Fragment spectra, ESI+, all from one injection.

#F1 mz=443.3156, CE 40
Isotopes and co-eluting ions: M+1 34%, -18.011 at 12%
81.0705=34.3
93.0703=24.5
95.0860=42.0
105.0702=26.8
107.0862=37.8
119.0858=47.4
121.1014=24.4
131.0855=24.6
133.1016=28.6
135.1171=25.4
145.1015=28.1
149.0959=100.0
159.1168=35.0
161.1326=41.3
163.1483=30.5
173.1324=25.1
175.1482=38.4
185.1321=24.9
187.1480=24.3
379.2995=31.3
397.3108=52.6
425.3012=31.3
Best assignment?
Ion C28H43O4+, likely [M+H]+ of C28H42O4; structure open. tR 6.0 min.
Assigned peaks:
- m/z 397.3108 C27H41O2+ (CH2O2 lost)
- m/z 379.2995 C27H39O+ (CH2O2 + H2O lost)
- m/z 187.1480 C14H19+
- m/z 175.1482 C13H19+
- m/z 173.1324 C13H17+
- m/z 163.1483 C12H19+
- m/z 161.1326 C12H17+
- m/z 159.1168 C12H15+
- m/z 149.0959 C10H13O+
- m/z 145.1015 C11H13+
- m/z 135.1171 C10H15+
- m/z 133.1016 C10H13+
- m/z 131.0855 C10H11+
- m/z 121.1014 C9H13+
- m/z 119.0858 C9H11+
- m/z 107.0862 C8H11+
- m/z 105.0702 C8H9+
- m/z 95.0860 C7H11+
- m/z 93.0703 C7H9+
- m/z 81.0705 C6H9+

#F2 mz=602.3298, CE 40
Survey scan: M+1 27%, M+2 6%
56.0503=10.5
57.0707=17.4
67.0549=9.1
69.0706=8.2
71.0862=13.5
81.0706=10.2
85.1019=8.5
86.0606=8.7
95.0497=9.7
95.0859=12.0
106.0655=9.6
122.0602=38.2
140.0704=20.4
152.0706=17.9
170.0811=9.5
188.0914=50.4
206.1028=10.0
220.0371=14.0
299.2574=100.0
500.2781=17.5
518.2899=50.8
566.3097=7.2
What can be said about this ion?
Fragments with one fitting formula: 106.0655 C7H8N+, 95.0859 C7H11+, 95.0497 C6H7O+, 86.0606 C4H8NO+, 85.1019 C6H13+, 81.0706 C6H9+, 71.0862 C5H11+, 69.0706 C5H9+, 67.0549 C5H7+, 57.0707 C4H9+, 56.0503 C3H6N+. tR 5.7 min.

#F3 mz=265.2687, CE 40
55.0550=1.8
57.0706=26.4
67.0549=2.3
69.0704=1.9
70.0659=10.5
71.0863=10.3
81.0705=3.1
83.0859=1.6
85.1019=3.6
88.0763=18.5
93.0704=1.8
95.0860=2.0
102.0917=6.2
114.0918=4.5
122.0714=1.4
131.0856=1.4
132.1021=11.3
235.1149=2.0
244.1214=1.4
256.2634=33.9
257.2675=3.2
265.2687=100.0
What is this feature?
Fragments with one fitting formula: 57.0706 C4H9+, 55.0550 C4H7+. The spectrum may be mixed. tR 5.6 min.

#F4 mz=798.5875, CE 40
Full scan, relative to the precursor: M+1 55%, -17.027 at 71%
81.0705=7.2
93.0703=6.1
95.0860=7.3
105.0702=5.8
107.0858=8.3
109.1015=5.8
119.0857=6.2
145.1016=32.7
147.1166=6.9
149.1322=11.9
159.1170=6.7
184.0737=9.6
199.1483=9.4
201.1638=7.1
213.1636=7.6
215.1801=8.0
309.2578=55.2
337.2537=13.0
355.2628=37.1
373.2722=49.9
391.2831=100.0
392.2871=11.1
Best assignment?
The ion is C48H80NO8+. This ion alone may not settle the call. tR 5.6 min.

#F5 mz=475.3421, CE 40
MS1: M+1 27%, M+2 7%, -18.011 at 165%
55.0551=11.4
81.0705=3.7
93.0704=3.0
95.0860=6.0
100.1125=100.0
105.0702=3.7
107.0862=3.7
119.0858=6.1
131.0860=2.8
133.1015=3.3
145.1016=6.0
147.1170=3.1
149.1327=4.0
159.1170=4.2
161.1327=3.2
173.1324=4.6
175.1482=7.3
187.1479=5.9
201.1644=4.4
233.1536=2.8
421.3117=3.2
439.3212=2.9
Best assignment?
Best ion formula, uncertain: C29H47O5+. This ion alone may not settle the call. Much of the strong signal is not assigned to this ion. tR 5.5 min.

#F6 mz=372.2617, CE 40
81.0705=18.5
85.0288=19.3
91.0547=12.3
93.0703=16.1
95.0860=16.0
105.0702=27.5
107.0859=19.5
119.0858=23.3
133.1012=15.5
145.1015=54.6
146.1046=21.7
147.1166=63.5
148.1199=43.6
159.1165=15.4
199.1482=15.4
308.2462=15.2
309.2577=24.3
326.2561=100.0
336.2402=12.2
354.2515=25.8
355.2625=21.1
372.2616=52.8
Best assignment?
The ion is C24H35O3+. Class: Steroids and steroid derivatives. What was isolated is the M+1 isotope of that ion. tR 5.7 min.

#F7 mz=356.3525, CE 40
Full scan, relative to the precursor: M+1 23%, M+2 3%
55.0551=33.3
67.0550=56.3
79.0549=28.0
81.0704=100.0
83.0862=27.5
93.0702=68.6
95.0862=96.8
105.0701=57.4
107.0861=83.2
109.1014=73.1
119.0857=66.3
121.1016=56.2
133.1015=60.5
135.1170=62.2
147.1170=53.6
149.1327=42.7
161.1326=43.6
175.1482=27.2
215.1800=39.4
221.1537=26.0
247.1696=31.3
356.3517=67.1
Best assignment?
Best ion formula, uncertain: C22H46NO2+. tR 6.1 min.
Assigned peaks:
- m/z 356.3517 C22H46NO2+ (precursor)
- m/z 175.1482 C13H19+
- m/z 161.1326 C12H17+
- m/z 149.1327 C11H17+
- m/z 147.1170 C11H15+
- m/z 135.1170 C10H15+
- m/z 133.1015 C10H13+
- m/z 121.1016 C9H13+
- m/z 119.0857 C9H11+
- m/z 109.1014 C8H13+
- m/z 107.0861 C8H11+
- m/z 105.0701 C8H9+
- m/z 95.0862 C7H11+
- m/z 93.0702 C7H9+
- m/z 83.0862 C6H11+
- m/z 81.0704 C6H9+
- m/z 79.0549 C6H7+
- m/z 67.0550 C5H7+
- m/z 55.0551 C4H7+

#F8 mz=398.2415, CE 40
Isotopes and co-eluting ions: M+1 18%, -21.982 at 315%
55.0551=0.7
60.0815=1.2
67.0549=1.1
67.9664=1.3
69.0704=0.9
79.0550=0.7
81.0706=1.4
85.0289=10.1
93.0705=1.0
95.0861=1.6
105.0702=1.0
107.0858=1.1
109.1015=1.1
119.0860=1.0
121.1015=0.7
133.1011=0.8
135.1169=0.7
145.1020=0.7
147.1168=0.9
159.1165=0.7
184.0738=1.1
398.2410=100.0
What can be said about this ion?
[M+Na]+ of C21H33N3O3, probably CC(C)(C)C(=O)Nc1cc(NC(=O)C(C)(C)C)cc(NC(=O)C(C)(C)C)c1. Class: Benzene and substituted derivatives. This ion alone may not settle the call. tR 5.6 min.
Assigned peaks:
- m/z 398.2410 C21H33N3NaO3+ (precursor)
- m/z 184.0738 C10H11NNaO+
- m/z 159.1165 C12H15+
- m/z 147.1168 C11H15+
- m/z 145.1020 C11H13+
- m/z 135.1169 C10H15+
- m/z 133.1011 C10H13+
- m/z 121.1015 C9H13+
- m/z 119.0860 C9H11+
- m/z 109.1015 C8H13+
- m/z 107.0858 C8H11+
- m/z 105.0702 C8H9+
- m/z 95.0861 C7H11+
- m/z 93.0705 C7H9+
- m/z 85.0289 C4H5O2+
- m/z 81.0706 C6H9+
- m/z 79.0550 C6H7+
- m/z 69.0704 C5H9+
- m/z 67.0549 C5H7+
- m/z 60.0815 C3H10N+
- m/z 55.0551 C4H7+

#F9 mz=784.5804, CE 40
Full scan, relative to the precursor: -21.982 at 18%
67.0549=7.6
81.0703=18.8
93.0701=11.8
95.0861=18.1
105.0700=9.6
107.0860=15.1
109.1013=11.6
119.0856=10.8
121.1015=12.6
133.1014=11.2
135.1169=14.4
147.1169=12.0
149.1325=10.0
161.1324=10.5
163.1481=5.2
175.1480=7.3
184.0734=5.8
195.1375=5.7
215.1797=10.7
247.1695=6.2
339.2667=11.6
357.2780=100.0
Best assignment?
Fragments with one fitting formula: 163.1481 C12H19+, 161.1324 C12H17+, 149.1325 C11H17+, 147.1169 C11H15+, 135.1169 C10H15+, 133.1014 C10H13+, 121.1015 C9H13+, 119.0856 C9H11+, 109.1013 C8H13+, 107.0860 C8H11+, 105.0700 C8H9+, 95.0861 C7H11+, 93.0701 C7H9+, 81.0703 C6H9+, 67.0549 C5H7+. tR 6.1 min.

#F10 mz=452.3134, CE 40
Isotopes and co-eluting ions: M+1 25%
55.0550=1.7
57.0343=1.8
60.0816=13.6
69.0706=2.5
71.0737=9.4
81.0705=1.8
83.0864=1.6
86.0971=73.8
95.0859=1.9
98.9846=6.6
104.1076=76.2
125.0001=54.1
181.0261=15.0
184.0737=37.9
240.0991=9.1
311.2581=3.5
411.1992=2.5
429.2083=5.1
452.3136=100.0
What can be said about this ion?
Ion C22H47NO6P+, likely [M+H]+ of C22H46NO6P; structure open. tR 6.2 min.
Assigned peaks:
- m/z 452.3136 C22H47NO6P+ (precursor)
- m/z 311.2581 C19H35O3+
- m/z 184.0737 C5H15NO4P+
- m/z 181.0261 C5H10O5P+
- m/z 125.0001 C2H6O4P+
- m/z 104.1076 C5H14NO+
- m/z 98.9846 H4O4P+
- m/z 86.0971 C5H12N+
- m/z 60.0816 C3H10N+

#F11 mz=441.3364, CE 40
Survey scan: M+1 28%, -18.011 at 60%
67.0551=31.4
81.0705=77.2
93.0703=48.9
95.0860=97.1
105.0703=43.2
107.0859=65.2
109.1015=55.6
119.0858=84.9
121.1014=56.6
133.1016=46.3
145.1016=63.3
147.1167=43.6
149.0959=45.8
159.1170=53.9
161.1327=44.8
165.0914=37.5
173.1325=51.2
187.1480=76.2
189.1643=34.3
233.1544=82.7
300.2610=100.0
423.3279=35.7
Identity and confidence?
The ion is C29H45O3+. tR 5.8 min.
Assigned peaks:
- m/z 423.3279 C29H43O2+ (H2O lost)
- m/z 233.1544 C15H21O2+
- m/z 189.1643 C14H21+
- m/z 187.1480 C14H19+
- m/z 173.1325 C13H17+
- m/z 165.0914 C10H13O2+
- m/z 161.1327 C12H17+
- m/z 159.1170 C12H15+
- m/z 149.0959 C10H13O+
- m/z 147.1167 C11H15+
- m/z 145.1016 C11H13+
- m/z 133.1016 C10H13+
- m/z 121.1014 C9H13+
- m/z 119.0858 C9H11+
- m/z 109.1015 C8H13+
- m/z 107.0859 C8H11+
- m/z 105.0703 C8H9+
- m/z 95.0860 C7H11+
- m/z 93.0703 C7H9+
- m/z 81.0705 C6H9+
- m/z 67.0551 C5H7+

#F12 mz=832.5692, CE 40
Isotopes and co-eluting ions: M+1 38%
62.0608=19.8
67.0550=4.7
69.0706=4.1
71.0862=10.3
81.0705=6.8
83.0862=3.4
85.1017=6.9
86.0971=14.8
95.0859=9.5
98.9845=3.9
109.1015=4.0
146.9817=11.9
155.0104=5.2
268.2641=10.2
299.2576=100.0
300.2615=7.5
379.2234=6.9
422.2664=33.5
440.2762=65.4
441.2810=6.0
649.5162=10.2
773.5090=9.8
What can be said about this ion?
Fragments with one fitting formula: 95.0859 C7H11+, 86.0971 C5H12N+, 85.1017 C6H13+, 81.0705 C6H9+, 71.0862 C5H11+, 62.0608 C2H8NO+. tR 6.1 min.

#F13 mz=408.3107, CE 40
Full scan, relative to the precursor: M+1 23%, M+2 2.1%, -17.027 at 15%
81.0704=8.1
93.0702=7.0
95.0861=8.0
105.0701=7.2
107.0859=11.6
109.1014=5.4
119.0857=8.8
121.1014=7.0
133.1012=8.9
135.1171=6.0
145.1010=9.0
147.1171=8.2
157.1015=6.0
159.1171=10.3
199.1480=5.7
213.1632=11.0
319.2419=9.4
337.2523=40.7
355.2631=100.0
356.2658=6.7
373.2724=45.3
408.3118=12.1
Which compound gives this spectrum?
Tentatively 7alpha-hydroxy-3-oxo-5beta-cholan-24-oate, CC(CCC(=O)O)C1CCC2C3C(O)CC4CC(=O)CCC4(C)C3CCC12C or a related isomer (C24H38O4, [M+NH4]+). Class: Steroids and steroid derivatives. tR 6.1 min.
Assigned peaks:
- m/z 408.3118 C24H42NO4+ (precursor)
- m/z 355.2631 C24H35O2+ (2 H2O + NH3 lost)
- m/z 319.2419 C24H31+ (H11NO4 lost)
- m/z 199.1480 C15H19+
- m/z 159.1171 C12H15+
- m/z 157.1015 C12H13+
- m/z 147.1171 C11H15+
- m/z 145.1010 C11H13+
- m/z 135.1171 C10H15+
- m/z 133.1012 C10H13+
- m/z 121.1014 C9H13+
- m/z 119.0857 C9H11+
- m/z 109.1014 C8H13+
- m/z 107.0859 C8H11+
- m/z 105.0701 C8H9+
- m/z 95.0861 C7H11+
- m/z 93.0702 C7H9+
- m/z 81.0704 C6H9+
Structure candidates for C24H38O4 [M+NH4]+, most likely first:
- 0.30 Apocholic acid, CC(CCC(=O)O)C1CCC2=C3CCC4CC(O)CCC4(C)C3CC(O)C21C
- 0.12 7alpha-hydroxy-3-oxo-5beta-cholan-24-oate, CC(CCC(=O)O)C1CCC2C3C(O)CC4CC(=O)CCC4(C)C3CCC12C
- 0.58 other

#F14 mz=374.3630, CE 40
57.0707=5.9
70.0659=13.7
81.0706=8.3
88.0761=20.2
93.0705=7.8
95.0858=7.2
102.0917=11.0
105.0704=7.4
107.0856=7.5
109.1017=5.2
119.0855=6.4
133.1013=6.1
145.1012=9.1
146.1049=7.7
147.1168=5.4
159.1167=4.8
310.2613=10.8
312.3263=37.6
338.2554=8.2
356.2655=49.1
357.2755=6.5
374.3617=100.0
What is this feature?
Fragments with one fitting formula: 159.1167 C12H15+, 147.1168 C11H15+, 145.1012 C11H13+, 133.1013 C10H13+, 119.0855 C9H11+, 109.1017 C8H13+, 107.0856 C8H11+, 105.0704 C8H9+, 102.0917 C5H12NO+, 95.0858 C7H11+, 93.0705 C7H9+, 88.0761 C4H10NO+, 81.0706 C6H9+, 70.0659 C4H8N+, 57.0707 C4H9+. Possible markers: 70.0659 (proline immonium). The spectrum may be mixed. tR 5.8 min.

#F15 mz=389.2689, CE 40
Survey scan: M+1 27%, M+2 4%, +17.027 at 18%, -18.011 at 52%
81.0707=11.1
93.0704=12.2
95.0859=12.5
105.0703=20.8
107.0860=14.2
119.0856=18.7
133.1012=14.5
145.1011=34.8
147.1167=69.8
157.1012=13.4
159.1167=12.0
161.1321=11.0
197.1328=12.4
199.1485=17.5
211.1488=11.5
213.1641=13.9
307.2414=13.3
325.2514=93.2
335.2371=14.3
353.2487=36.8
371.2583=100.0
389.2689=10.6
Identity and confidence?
Ion C24H37O4+, likely [M+H]+ of C24H36O4; structure open. Class: Steroids and steroid derivatives. tR 5.6 min.
Assigned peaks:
- m/z 389.2689 C24H37O4+ (precursor)
- m/z 371.2583 C24H35O3+ (H2O lost)
- m/z 353.2487 C24H33O2+ (2 H2O lost)
- m/z 335.2371 C24H31O+ (3 H2O lost)
- m/z 213.1641 C16H21+
- m/z 211.1488 C16H19+
- m/z 199.1485 C15H19+
- m/z 197.1328 C15H17+
- m/z 161.1321 C12H17+
- m/z 159.1167 C12H15+
- m/z 157.1012 C12H13+
- m/z 147.1167 C11H15+
- m/z 145.1011 C11H13+
- m/z 133.1012 C10H13+
- m/z 119.0856 C9H11+
- m/z 107.0860 C8H11+
- m/z 105.0703 C8H9+
- m/z 95.0859 C7H11+
- m/z 93.0704 C7H9+
- m/z 81.0707 C6H9+
Structure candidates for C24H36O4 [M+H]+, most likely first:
- 0.48 3,12-Diketocholanic acid, CC(CCC(=O)O)C1CCC2C3CCC4CC(=O)CCC4(C)C3CC(=O)C12C
- 0.04 7,12-Dioxo-5beta-cholan-24-oic acid, CC(CCC(=O)O)C1CCC2C3C(=O)CC4CCCCC4(C)C3CC(=O)C12C
- 0.04 CC(CCC(=O)O)C1CCC2C3CCC4CCCC(=O)C4(C)C3CC(=O)C12C
- 0.03 3,7-Diketocholanic acid, CC(CCC(=O)O)C1CCC2C3C(=O)CC4CC(=O)CCC4(C)C3CCC12C
- 0.41 other

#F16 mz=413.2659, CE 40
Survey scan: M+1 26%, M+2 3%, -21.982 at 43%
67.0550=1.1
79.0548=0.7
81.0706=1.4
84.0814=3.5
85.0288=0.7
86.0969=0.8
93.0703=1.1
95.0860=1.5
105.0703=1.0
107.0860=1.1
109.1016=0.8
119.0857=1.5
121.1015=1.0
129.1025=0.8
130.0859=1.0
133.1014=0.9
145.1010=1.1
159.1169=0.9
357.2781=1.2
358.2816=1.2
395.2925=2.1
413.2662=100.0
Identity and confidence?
Fragments with one fitting formula: 159.1169 C12H15+, 133.1014 C10H13+, 121.1015 C9H13+, 119.0857 C9H11+, 109.1016 C8H13+, 107.0860 C8H11+, 105.0703 C8H9+, 95.0860 C7H11+, 93.0703 C7H9+, 86.0969 C5H12N+, 85.0288 C4H5O2+, 84.0814 C5H10N+, 81.0706 C6H9+, 79.0548 C6H7+, 67.0550 C5H7+. Possible markers: 86.0969 (leucine or isoleucine immonium), 84.0814 (lysine or pipecolate immonium). tR 6.1 min.

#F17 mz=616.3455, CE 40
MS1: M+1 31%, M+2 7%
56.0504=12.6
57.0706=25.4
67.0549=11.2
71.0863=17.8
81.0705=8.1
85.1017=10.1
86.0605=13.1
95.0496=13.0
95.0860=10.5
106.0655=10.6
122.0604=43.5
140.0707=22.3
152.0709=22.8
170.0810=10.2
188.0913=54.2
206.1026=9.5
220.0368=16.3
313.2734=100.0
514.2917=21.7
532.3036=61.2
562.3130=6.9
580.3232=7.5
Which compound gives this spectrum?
Ion C27H55NO12P+, likely [M+H]+ of C27H54NO12P; structure open. Class: Glycerophospholipids. tR 6.2 min.
Assigned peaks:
- m/z 532.3036 C26H47NO8P+ (CH8O4 lost)
- m/z 220.0368 C7H11NO5P+
- m/z 206.1026 C8H16NO5+
- m/z 170.0810 C8H12NO3+
- m/z 152.0709 C8H10NO2+
- m/z 140.0707 C7H10NO2+
- m/z 122.0604 C7H8NO+
- m/z 106.0655 C7H8N+
- m/z 95.0860 C7H11+
- m/z 95.0496 C6H7O+
- m/z 86.0605 C4H8NO+
- m/z 85.1017 C6H13+
- m/z 81.0705 C6H9+
- m/z 71.0863 C5H11+
- m/z 67.0549 C5H7+
- m/z 57.0706 C4H9+
- m/z 56.0504 C3H6N+
Structure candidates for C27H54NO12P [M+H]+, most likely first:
- 0.24 CCCCCCCCCCCCCCCC(=O)OCC(O)COP(=O)(O)OCCNCC1(O)OCC(O)C(O)C1O
- 0.09 CCCCCCCCCCCCCCCC(=O)OC(CO)COP(=O)(O)OCCNCC1(O)OCC(O)C(O)C1O
- 0.67 other

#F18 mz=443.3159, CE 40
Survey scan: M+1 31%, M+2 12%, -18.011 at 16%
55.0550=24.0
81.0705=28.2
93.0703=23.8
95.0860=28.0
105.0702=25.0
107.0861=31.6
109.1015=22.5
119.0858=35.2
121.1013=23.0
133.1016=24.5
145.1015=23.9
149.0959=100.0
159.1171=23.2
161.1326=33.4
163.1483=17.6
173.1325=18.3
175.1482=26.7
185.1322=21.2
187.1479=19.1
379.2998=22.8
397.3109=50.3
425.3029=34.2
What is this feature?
Ion C28H43O4+, likely [M+H]+ of C28H42O4; structure open. tR 5.7 min.
Assigned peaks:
- m/z 397.3109 C27H41O2+ (CH2O2 lost)
- m/z 379.2998 C27H39O+ (CH2O2 + H2O lost)
- m/z 187.1479 C14H19+
- m/z 185.1322 C14H17+
- m/z 175.1482 C13H19+
- m/z 173.1325 C13H17+
- m/z 163.1483 C12H19+
- m/z 161.1326 C12H17+
- m/z 159.1171 C12H15+
- m/z 149.0959 C10H13O+
- m/z 145.1015 C11H13+
- m/z 133.1016 C10H13+
- m/z 121.1013 C9H13+
- m/z 119.0858 C9H11+
- m/z 109.1015 C8H13+
- m/z 107.0861 C8H11+
- m/z 105.0702 C8H9+
- m/z 95.0860 C7H11+
- m/z 93.0703 C7H9+
- m/z 81.0705 C6H9+
- m/z 55.0550 C4H7+

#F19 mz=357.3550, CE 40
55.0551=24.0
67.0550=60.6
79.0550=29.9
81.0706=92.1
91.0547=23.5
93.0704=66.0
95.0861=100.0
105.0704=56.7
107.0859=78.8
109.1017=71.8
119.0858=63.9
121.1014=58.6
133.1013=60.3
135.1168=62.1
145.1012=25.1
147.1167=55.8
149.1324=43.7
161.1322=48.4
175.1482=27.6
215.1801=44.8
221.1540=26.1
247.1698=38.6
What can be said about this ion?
Best ion formula, uncertain: C22H46NO2+. What was isolated is the M+1 isotope of that ion. The spectrum may be mixed. tR 6.0 min.

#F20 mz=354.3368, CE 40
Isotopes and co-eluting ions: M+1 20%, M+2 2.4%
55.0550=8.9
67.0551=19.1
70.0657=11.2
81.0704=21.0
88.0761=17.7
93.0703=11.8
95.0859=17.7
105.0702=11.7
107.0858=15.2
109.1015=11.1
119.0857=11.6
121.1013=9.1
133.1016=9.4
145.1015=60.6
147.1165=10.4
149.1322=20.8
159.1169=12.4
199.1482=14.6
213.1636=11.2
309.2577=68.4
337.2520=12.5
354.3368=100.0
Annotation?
Best ion formula, uncertain: C22H44NO2+. This spectrum alone may not be enough to confirm it. tR 5.6 min.
Assigned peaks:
- m/z 354.3368 C22H44NO2+ (precursor)
- m/z 159.1169 C12H15+
- m/z 149.1322 C11H17+
- m/z 147.1165 C11H15+
- m/z 145.1015 C11H13+
- m/z 133.1016 C10H13+
- m/z 121.1013 C9H13+
- m/z 119.0857 C9H11+
- m/z 109.1015 C8H13+
- m/z 107.0858 C8H11+
- m/z 105.0702 C8H9+
- m/z 95.0859 C7H11+
- m/z 93.0703 C7H9+
- m/z 88.0761 C4H10NO+
- m/z 81.0704 C6H9+
- m/z 70.0657 C4H8N+
- m/z 67.0551 C5H7+
- m/z 55.0550 C4H7+

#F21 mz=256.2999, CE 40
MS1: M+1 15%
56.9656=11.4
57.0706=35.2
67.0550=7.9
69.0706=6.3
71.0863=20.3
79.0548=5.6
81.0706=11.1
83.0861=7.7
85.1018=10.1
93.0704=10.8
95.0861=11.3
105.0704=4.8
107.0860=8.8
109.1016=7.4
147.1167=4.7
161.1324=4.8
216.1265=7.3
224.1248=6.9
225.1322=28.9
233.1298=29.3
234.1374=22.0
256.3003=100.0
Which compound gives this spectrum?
Best ion formula, uncertain: C17H38N+. tR 6.3 min.

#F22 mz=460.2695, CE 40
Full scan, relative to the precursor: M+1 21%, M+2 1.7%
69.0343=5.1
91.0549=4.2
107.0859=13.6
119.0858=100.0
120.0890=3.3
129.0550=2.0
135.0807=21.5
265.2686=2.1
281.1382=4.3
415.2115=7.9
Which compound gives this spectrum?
Candidate ion formulas, none certain: C26H38NO6+ 0.84. Assuming C26H38NO6+: fragments: 415.2115 C24H31O6+, 281.1382 C15H21O5+, 135.0807 C9H11O+, 119.0858 C9H11+, 107.0859 C8H11+, 91.0549 C7H7+, 69.0343 C4H5O+. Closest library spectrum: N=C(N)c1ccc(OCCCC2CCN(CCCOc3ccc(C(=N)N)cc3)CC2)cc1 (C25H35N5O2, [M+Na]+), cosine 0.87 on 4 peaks; too weak to name it. tR 5.6 min.

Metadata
Sample origin: Mus musculus
Instrument: ABI Sciex 5600 TripleTOF
Sample: material: Feces; treatment: ovariectomy plus saline injection; sample source: feces; chromatography: Reversed phase; ACQUITY UPLC BEH C18 (100 x 2.1mm,1.7um)
Data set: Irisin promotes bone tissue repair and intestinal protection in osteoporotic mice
